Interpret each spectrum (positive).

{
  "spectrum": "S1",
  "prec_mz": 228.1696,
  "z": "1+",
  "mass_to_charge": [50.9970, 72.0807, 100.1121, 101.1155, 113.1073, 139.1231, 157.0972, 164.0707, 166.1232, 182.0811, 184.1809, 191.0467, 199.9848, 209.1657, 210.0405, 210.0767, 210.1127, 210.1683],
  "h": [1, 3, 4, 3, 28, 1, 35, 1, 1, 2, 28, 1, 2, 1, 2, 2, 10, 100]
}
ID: Neutral losses: CO2 to 184.1809. Low-mass fragments fit 113.1073 C6H13N2+. RT = 7.7 min

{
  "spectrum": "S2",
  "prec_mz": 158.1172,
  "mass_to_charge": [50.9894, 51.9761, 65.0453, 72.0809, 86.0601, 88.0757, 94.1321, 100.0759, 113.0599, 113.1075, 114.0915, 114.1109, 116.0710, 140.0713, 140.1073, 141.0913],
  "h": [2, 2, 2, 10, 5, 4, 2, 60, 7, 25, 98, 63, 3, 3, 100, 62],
  "annotation": ["", "", "", "C4H10N+ (loss of C4H6O2)", "C4H8NO+ (loss of C4H8O)", "C4H10NO+ (loss of C4H6O)", "", "C5H10NO+ (loss of C3H6O)", "C6H9O2+ (loss of C2H7N)", "", "C6H12NO+ (loss of C2H4O)", "", "", "", "C8H14NO+ (loss of H2O)", "C8H13O2+ (loss of NH3)"]
}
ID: Ion C8H16NO2+, likely [M+H]+ of C8H15NO2; structure open. (p = 0.88). RT = 7.9 min

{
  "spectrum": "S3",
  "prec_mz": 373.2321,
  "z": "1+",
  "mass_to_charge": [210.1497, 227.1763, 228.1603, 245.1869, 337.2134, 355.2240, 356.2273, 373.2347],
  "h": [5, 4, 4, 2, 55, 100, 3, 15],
  "annotation": ["C12H20NO2+", "", "", "", "C18H29N2O4+ (loss of 2 H2O)", "C18H31N2O5+ (loss of H2O)", "", "C18H33N2O6+ precursor"]
}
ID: Ion C18H33N2O6+, likely [M+H]+ of C18H32N2O6; structure open. (p = 0.99). RT = 8.3 min.
Candidates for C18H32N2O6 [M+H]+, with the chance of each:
  O=C(O)CCCCC(=O)NCCCCCCNC(=O)CCCCC(=O)O: 23%
  O=C(O)CCCCCNC(=O)CCCCCNC(=O)CCCCC(=O)O (in silico): 13%
  something else: 64%

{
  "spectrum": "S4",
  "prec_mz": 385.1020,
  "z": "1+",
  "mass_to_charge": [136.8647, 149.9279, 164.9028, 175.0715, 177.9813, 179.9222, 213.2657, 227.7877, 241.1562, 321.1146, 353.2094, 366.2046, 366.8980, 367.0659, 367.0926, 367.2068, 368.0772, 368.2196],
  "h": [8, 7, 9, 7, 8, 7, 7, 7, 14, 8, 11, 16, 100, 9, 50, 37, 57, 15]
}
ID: Neutral losses: NH3 to 368.0772, H2O to 367.0926. RT = 8.6 min

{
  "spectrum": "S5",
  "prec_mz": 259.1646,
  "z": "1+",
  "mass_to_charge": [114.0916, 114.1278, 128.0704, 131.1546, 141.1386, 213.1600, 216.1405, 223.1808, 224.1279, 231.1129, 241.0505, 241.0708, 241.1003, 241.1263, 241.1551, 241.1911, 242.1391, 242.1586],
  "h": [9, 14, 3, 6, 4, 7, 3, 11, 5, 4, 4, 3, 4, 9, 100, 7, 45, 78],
  "annotation": ["C6H12NO+", "C7H16N+", "", "C7H19N2+", "C8H17N2+", "C11H21N2O2+ (loss of CH2O2)", "", "", "C12H18NO3+ (loss of H2O + NH3)", "", "", "", "", "", "C12H21N2O3+ (loss of H2O)", "", "C12H20NO4+ (loss of NH3)", ""]
}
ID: Ion C12H23N2O4+, likely [M+H]+ of C12H22N2O4; structure open. (p = 0.77). RT = 9.2 min

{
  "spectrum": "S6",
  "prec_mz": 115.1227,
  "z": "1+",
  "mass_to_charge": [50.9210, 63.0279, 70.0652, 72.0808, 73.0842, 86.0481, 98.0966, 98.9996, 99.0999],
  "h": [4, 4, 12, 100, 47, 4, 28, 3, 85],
  "annotation": ["", "", "C4H8N+ (loss of C2H7N)", "C4H10N+ (loss of C2H5N)", "", "", "C6H12N+ (loss of NH3)", "", ""]
}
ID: Ion formula probably C6H15N2+. May be an in-source fragment. (p = 0.83). RT = 9.6 min

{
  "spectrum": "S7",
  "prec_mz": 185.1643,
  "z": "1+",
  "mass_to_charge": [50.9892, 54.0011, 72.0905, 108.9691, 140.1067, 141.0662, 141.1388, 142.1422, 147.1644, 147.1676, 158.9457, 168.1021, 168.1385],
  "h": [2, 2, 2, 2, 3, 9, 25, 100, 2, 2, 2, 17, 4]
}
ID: Ion formula probably C10H21N2O+. Much of the strong signal is not assigned to this ion. RT = 9.7 min

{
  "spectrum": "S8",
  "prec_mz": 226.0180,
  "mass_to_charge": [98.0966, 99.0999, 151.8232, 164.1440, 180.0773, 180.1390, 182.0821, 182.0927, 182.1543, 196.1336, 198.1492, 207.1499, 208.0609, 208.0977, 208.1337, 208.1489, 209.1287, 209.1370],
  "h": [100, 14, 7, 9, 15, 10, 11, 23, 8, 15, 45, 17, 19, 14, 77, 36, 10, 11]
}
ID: No confident match or formula. RT = 9.9 min

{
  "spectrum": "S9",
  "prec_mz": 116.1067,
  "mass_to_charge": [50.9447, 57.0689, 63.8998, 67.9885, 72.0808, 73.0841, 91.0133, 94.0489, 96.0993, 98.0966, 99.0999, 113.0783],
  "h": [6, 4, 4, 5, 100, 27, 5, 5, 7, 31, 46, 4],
  "annotation": ["", "C4H9+ (loss of C2H5NO)", "", "", "C4H10N+ (loss of C2H4O)", "", "", "", "", "C6H12N+ (loss of H2O)", "", ""]
}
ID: Ion formula probably C6H14NO+. May be an in-source fragment. (p = 0.88). RT = 10.0 min

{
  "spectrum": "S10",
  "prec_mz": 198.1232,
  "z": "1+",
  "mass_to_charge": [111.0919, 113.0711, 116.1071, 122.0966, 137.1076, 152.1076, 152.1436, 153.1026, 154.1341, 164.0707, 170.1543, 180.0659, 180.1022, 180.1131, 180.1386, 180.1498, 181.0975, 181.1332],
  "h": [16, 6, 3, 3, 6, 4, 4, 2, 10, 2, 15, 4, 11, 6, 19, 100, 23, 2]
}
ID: Ion C9H16N3O2+, likely [M+H]+ of C9H15N3O2; structure open. Much of the strong signal is not assigned to this ion. RT = 10.1 min

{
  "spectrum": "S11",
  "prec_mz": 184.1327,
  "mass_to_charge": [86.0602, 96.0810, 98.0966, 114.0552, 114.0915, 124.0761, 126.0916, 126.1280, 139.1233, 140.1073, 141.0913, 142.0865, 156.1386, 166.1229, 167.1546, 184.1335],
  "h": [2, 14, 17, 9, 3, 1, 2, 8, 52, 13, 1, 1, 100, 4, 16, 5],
  "annotation": ["", "C6H10N+ (loss of C4H8O2)", "C6H12N+ (loss of C4H6O2)", "C5H8NO2+ (loss of C5H10)", "", "", "", "C8H16N+ (loss of C2H2O2)", "", "C8H14NO+ (loss of C2H4O)", "", "", "C9H18NO+ (loss of CO)", "", "", "C10H18NO2+ precursor"]
}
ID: Ion C10H18NO2+, likely [M+H]+ of C10H17NO2; structure open. (p = 0.75). RT = 10.4 min

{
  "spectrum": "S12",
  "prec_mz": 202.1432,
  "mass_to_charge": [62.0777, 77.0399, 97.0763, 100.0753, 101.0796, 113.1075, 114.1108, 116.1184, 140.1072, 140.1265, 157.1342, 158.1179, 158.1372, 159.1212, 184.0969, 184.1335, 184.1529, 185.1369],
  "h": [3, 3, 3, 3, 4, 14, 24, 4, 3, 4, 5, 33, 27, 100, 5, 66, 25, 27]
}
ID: Ion C10H20NO3+, likely [M+H]+ of C10H19NO3; structure open. Much of the strong signal is not assigned to this ion. RT = 10.4 min

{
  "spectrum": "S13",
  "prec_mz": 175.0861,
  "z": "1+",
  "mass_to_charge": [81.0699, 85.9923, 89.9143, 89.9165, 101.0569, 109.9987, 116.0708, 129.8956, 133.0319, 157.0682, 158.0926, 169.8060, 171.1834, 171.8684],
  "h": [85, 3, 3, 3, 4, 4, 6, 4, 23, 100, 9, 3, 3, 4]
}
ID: Low-mass fragments fit 116.0708 C5H10NO2+, 81.0699 C6H9+. RT = 10.5 min

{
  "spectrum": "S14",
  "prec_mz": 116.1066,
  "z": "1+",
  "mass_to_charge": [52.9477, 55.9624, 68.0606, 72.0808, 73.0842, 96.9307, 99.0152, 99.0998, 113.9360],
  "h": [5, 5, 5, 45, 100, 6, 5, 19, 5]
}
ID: Composition C6H14NO+; not identified further. Much of the strong signal is not assigned to this ion. RT = 10.9 min

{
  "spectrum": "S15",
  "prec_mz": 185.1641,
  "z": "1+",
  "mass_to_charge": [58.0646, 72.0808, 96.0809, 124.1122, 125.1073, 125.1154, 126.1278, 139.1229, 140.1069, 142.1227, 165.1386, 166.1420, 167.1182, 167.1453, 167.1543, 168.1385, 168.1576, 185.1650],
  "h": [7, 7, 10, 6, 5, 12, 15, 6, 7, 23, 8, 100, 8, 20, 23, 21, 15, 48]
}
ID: Ion formula probably C10H21N2O+. RT = 11.2 min

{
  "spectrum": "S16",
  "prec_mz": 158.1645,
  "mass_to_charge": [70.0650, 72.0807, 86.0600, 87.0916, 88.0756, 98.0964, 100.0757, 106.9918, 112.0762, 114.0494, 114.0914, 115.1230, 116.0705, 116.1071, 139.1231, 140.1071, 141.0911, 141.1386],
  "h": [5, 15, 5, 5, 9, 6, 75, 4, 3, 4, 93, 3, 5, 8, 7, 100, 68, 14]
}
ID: Ion formula probably C8H20N3+. The call may need more than this one scan. Much of the strong signal is not assigned to this ion. RT = 11.2 min

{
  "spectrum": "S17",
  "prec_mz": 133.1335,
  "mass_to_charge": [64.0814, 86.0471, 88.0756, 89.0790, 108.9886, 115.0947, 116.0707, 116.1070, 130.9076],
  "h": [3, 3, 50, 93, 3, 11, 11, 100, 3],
  "annotation": ["", "", "C4H10NO+ (loss of C2H7N)", "", "", "", "", "C6H14NO+ (loss of NH3)", ""]
}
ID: Ion C6H17N2O+, likely [M+H]+ of C6H16N2O; structure open. (p = 0.74). RT = 13.9 min

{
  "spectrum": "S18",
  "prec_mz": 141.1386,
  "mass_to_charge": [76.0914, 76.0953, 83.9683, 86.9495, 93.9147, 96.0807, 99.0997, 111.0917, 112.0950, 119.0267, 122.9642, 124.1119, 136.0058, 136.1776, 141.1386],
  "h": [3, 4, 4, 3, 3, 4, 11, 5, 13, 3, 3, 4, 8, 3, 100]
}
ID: Neutral losses: NH3 to 124.1119, C2H7N to 96.0807. Low-mass fragments fit 124.1119 C8H14N+, 111.0917 C6H11N2+, 96.0807 C6H10N+. RT = 14.5 min

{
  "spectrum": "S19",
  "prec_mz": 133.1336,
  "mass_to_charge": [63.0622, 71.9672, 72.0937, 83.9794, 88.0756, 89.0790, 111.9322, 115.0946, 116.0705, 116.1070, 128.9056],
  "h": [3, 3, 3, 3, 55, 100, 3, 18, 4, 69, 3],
  "annotation": ["", "", "", "", "C4H10NO+ (loss of C2H7N)", "", "", "", "", "C6H14NO+ (loss of NH3)", ""]
}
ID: Ion C6H17N2O+, likely [M+H]+ of C6H16N2O; structure open. (p = 0.73). RT = 15.1 min

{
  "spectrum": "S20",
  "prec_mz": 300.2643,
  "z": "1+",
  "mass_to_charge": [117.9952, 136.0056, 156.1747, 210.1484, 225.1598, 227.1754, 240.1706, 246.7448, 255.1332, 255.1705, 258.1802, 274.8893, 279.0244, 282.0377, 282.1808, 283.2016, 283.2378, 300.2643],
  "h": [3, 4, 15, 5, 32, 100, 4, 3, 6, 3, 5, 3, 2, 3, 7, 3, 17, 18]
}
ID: Tentative formulas, best first: C16H34N3O2+ (score 0.45, explains 33%). Neutral losses: NH3 to 283.2378. Low-mass fragments fit 156.1747 C10H22N+. RT = 15.2 min

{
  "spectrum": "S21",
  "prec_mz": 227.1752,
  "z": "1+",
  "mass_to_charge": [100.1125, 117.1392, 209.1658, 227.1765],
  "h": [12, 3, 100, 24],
  "annotation": ["C6H14N+", "", "C12H21N2O+ (loss of H2O)", "C12H23N2O2+ precursor"]
}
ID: Ion C12H23N2O2+, likely [M+H]+ of C12H22N2O2; structure open. (p = 0.80). RT = 16.4 min.
Candidates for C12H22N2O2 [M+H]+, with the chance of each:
  1,8-diazacyclotetradecane-2,7-dione, O=C1CCCCC(=O)NCCCCCCN1: 12%
  something else: 88%

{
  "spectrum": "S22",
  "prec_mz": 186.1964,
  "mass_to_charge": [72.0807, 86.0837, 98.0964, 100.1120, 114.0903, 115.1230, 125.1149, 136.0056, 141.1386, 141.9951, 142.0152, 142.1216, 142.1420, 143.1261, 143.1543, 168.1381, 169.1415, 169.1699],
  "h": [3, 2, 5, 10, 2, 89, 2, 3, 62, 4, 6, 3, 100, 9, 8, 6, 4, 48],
  "annotation": ["", "", "C6H12N+ (loss of C4H12N2)", "C6H14N+ (loss of C4H10N2)", "", "C6H15N2+ (loss of C4H9N)", "", "", "C8H17N2+ (loss of C2H7N)", "", "", "", "", "", "C8H19N2+ (loss of C2H5N)", "", "", "C10H21N2+ (loss of NH3)"]
}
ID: Ion C10H24N3+, likely [M+H]+ of C10H23N3; structure open. (p = 0.91). RT = 17.3 min

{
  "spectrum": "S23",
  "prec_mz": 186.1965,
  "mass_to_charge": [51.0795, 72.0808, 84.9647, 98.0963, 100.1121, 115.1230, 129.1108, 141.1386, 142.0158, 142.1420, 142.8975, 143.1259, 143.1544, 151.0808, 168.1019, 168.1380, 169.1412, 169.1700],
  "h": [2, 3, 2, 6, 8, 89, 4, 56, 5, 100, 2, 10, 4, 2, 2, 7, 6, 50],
  "annotation": ["", "", "", "C6H12N+ (loss of C4H12N2)", "C6H14N+ (loss of C4H10N2)", "C6H15N2+ (loss of C4H9N)", "", "C8H17N2+ (loss of C2H7N)", "", "", "", "", "C8H19N2+ (loss of C2H5N)", "", "", "", "", "C10H21N2+ (loss of NH3)"]
}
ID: Ion C10H24N3+, likely [M+H]+ of C10H23N3; structure open. (p = 0.91). RT = 18.1 min

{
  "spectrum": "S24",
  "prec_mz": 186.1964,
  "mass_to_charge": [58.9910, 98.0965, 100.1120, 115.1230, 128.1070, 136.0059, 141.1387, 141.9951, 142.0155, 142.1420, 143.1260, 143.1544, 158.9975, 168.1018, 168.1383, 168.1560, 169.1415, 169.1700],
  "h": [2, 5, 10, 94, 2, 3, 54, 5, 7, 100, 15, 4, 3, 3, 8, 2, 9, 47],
  "annotation": ["", "C6H12N+ (loss of C4H12N2)", "C6H14N+ (loss of C4H10N2)", "C6H15N2+ (loss of C4H9N)", "", "", "C8H17N2+ (loss of C2H7N)", "", "", "", "", "", "", "", "", "", "", "C10H21N2+ (loss of NH3)"]
}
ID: Ion C10H24N3+, likely [M+H]+ of C10H23N3; structure open. (p = 0.91). RT = 19.1 min

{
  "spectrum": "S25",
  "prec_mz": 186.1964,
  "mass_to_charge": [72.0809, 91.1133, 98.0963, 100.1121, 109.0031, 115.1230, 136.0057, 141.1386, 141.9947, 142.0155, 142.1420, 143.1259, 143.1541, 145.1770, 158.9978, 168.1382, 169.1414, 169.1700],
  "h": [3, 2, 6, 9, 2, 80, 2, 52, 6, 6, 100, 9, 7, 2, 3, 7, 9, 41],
  "annotation": ["", "", "C6H12N+ (loss of C4H12N2)", "C6H14N+ (loss of C4H10N2)", "", "C6H15N2+ (loss of C4H9N)", "", "C8H17N2+ (loss of C2H7N)", "", "", "", "", "C8H19N2+ (loss of C2H5N)", "", "", "", "", "C10H21N2+ (loss of NH3)"]
}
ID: Ion C10H24N3+, likely [M+H]+ of C10H23N3; structure open. (p = 0.91). RT = 20.2 min

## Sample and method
Source given for the study: environmental samples
Instrument: LTQ Orbitrap Velos Pro
Health: hydraulic fracturing unimpacted
Material: stream water
Microcosm type: abiotic
Setting: West Elk stream
Treatment: DBNPA biocide
Time: day 7
Title: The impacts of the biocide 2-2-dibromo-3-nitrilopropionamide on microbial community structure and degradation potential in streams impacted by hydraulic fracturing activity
